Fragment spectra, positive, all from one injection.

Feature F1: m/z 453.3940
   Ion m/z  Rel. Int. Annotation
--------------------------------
   147.116          8  C11H15+
   149.131         14  C11H17+
   153.127          4
   157.122          4
   163.148        100  C12H19+
   164.151         20
   167.143          6 C11H19O+
   181.158         69 C12H21O+
   182.161          7
   199.169         19 C12H23O2+
   205.196         16
   223.207          6
   255.231          6 C16H31O2+
   385.347          6 C27H45O+ (loss of CH8O3)
   403.357         13 C27H47O2+ (loss of CH6O2)
   404.362          4
-> Ion C28H53O4+, likely [M+H]+ of C28H52O4; structure open. Likely class: Fatty Acyls. Estimated probability 0.99. RT = 6.8 min.
Candidates for C28H52O4 [M+H]+, with the chance of each: C=CCCCCCCCCCC(=O)OC(CCCCCCCCCCCCC)CC(=O)O (in silico) (0.09); C=CCCCCCCCCCC(=O)OC(CCCCCCCCCCCCCC)C(=O)O (in silico) (0.04); other (0.87)

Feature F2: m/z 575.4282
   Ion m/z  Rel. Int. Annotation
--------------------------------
   235.166          1 C13H24NaO2+
   237.221          1 C16H29O+
   320.219          1
   323.252          1
   361.309          1 C24H41O2+
   363.248          3 C20H36NaO4+
   377.267         11 C23H37O4+
   378.270          2
   379.274          1
   391.281          1 C22H40NaO4+
   405.297          1 C23H42NaO4+
   419.314          4 C26H43O4+
   420.320          1
   433.328         10
   434.330          2
   572.437          1
   573.445          3
   575.428        100 precursor
-> Tentative composition C33H60NaO6+. Estimated probability 0.65. RT = 6.8 min

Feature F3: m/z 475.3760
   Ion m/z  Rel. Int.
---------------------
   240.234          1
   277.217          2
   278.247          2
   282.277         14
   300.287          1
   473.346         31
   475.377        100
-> Composition C28H52NaO4+; not identified further. A better scan would help confirm this. RT = 6.8 min

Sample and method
Mass spectrometer: maXis
Preparation in this study: Chemically synthesized acyl ester mixtures; LC-MS/MS on Bruker maXis HD Q-ToF, Kinetex polar C18 column, water/acetonitrile with 0.1% formic acid gradient, positive mode.
Material: synthetic acyl ester mixture with fatty acid C12:1
Run type: standard
Method: LC-MS/MS, maXis Q-ToF, positive mode
Study: Synthetic mixtures of acyl esters
